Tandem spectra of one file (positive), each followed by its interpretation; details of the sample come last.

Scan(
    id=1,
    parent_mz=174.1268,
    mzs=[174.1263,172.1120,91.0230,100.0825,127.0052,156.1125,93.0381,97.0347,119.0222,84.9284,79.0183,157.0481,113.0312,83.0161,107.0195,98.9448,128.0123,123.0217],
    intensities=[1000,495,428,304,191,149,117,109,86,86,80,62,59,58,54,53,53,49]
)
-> By mass alone: 172.1120 C12H14N+. Formula: undetermined. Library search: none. RT 1.6 min.

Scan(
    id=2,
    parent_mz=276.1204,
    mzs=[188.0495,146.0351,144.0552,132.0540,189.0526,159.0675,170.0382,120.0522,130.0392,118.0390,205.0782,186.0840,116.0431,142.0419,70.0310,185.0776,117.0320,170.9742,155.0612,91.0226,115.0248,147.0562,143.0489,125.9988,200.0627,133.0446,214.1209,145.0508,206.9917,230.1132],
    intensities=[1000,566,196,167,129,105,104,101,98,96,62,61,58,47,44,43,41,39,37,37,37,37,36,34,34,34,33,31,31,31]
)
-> By mass alone: 144.0552 C8H6N3+, 130.0392 C7H4N3+. Formula: undetermined. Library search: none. RT 1.8 min.

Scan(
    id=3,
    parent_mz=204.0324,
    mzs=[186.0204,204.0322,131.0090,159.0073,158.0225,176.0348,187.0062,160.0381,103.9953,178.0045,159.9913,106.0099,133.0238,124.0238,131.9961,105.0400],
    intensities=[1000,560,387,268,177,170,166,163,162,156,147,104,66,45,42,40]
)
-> Losses from the precursor: NH3 to 187.0062, H2O to 186.0204. Formula: undetermined. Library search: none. RT 1.8 min.

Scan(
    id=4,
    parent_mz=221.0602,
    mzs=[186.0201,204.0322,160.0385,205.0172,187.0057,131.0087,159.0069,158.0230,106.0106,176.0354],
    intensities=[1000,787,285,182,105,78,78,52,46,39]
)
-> Reads as calcium adduct ion (CaC6H16N3OCl+). Estimated probability 0.66. RT 1.9 min.

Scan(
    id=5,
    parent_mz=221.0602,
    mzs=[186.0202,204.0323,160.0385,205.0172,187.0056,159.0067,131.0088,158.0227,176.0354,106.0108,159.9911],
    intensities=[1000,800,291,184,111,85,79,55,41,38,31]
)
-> Reads as calcium adduct ion (CaC6H16N3OCl+). Estimated probability 0.66. RT 1.9 min.

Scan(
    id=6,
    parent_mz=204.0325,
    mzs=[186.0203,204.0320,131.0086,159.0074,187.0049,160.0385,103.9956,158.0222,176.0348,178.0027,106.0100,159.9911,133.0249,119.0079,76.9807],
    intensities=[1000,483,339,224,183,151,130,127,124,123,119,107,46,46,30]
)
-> Losses from the precursor: NH3 to 187.0049, H2O to 186.0203. Formula: undetermined. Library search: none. RT 1.9 min.

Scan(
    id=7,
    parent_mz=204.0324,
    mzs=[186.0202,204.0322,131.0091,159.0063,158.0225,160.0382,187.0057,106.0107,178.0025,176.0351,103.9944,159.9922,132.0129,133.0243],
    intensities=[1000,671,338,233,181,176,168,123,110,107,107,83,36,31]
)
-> Losses from the precursor: NH3 to 187.0057, H2O to 186.0202. Formula: undetermined. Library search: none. RT 1.9 min.

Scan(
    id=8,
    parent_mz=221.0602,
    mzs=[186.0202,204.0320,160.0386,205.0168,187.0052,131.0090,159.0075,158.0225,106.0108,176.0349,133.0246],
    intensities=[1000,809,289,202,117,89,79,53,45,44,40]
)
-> Reads as calcium adduct ion (CaC6H16N3OCl+). Estimated probability 0.66. RT 2.0 min.

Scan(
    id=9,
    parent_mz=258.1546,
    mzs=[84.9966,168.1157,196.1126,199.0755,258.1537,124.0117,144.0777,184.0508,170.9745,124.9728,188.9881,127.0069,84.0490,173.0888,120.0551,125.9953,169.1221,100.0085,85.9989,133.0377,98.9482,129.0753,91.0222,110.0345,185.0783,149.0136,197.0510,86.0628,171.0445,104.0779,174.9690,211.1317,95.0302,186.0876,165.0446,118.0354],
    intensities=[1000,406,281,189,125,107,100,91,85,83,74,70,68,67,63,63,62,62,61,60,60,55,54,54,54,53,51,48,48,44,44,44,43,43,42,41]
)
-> By mass alone: 110.0345 C4H4N3O+. Formula: undetermined. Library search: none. RT 2.0 min.

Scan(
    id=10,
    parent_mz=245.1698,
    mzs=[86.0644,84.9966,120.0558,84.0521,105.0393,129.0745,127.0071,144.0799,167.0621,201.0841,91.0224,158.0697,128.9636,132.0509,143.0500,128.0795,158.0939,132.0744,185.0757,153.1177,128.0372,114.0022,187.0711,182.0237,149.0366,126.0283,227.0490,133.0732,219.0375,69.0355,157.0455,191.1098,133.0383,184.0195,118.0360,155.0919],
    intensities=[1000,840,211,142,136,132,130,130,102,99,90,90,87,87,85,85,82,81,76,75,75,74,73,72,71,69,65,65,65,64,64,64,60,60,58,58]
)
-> By mass alone: 155.0919 C6H11N4O+. Formula: undetermined. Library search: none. RT 2.0 min.

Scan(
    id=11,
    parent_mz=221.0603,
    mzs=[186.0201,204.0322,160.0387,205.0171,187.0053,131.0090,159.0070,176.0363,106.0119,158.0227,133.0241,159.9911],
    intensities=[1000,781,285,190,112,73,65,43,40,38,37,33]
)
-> Reads as calcium adduct ion (CaC6H16N3OCl+). Estimated probability 0.66. RT 2.0 min.

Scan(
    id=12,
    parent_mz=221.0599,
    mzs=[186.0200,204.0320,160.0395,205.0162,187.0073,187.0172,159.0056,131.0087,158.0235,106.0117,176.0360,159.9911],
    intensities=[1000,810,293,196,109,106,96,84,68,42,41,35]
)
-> Reads as calcium adduct ion (CaC6H16N3OCl+). Estimated probability 0.66. RT 2.1 min.

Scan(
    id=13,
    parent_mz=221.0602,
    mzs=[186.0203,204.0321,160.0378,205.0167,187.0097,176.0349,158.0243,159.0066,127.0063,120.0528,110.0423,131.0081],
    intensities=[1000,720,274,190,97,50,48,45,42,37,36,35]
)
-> Reads as calcium adduct ion (CaC6H16N3OCl+). Estimated probability 0.66. RT 2.1 min.

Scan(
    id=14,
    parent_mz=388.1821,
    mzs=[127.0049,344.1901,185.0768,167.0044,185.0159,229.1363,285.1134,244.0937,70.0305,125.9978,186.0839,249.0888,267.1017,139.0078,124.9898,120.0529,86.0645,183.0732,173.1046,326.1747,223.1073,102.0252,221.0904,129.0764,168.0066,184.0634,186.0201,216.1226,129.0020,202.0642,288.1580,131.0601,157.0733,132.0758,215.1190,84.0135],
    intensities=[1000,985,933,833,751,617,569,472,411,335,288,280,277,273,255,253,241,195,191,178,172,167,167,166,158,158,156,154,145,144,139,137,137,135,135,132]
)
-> Losses from the precursor: CO2 to 344.1901. By mass alone: 131.0601 C8H7N2+. Formula: undetermined. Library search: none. RT 2.1 min.

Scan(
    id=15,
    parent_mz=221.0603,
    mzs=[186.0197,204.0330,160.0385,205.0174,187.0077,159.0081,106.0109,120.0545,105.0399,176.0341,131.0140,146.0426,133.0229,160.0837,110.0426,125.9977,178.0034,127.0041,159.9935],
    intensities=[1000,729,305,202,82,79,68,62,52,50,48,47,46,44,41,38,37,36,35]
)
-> Reads as calcium adduct ion (CaC6H16N3OCl+). Estimated probability 0.66. RT 2.1 min.

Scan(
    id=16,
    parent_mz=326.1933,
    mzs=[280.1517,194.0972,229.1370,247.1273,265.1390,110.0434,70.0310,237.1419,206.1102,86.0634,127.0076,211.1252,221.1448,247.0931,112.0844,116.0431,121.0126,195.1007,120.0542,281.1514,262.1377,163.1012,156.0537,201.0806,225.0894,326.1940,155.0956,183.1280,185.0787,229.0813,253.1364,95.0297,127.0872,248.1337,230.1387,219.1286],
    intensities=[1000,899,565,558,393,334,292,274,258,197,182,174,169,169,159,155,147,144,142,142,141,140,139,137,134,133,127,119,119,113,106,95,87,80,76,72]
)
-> Losses from the precursor: C2H6O to 280.1517. Formula: undetermined. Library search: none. RT 2.1 min.

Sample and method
Organism: Clitocybe sclerotoidea
Acquired on: impact HD
Study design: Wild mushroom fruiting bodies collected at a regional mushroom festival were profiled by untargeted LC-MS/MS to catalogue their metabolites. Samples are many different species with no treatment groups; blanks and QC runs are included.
Material: mushroom fruiting body tissue
Setting: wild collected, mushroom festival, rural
Extract: methanol
Data set: Mount Pisgah Mushrooms 2019 Samples
